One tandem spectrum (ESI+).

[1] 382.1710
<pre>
85.0290 1.00 C4H5O2+
145.0496 0.78 C6H9O4+
115.0393 0.73 C5H7O3+
127.0392 0.45 C6H7O3+
133.0496 0.34 C5H9O4+
69.0342 0.29 C4H5O+
97.0289 0.28 C5H5O2+
81.0341 0.20 C5H5O+
87.0447 0.18 C4H7O2+
259.0813 0.15
277.0918 0.15 C11H17O8+
109.0288 0.13 C6H5O2+
163.0600 0.11 C6H11O5+
73.0291 0.09 C3H5O2+
61.0293 0.09 C2H5O2+
91.0398 0.08 C3H7O3+
99.0446 0.08 C5H7O2+
57.0344 0.05 C3H5O+
83.0498 0.05 C5H7O+
71.0499 0.04 C4H7O+
364.2111 0.04
53.0394 0.04
55.0187 0.03
69.9547 0.03
139.1115 0.03
197.0815 0.03
157.1225 0.03
203.1271 0.03
</pre>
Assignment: Ion formula probably C15H28NO10+. CE 27.5.

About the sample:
Organism listed for the study: Stemona japonica
MS platform: Q Exactive
Study: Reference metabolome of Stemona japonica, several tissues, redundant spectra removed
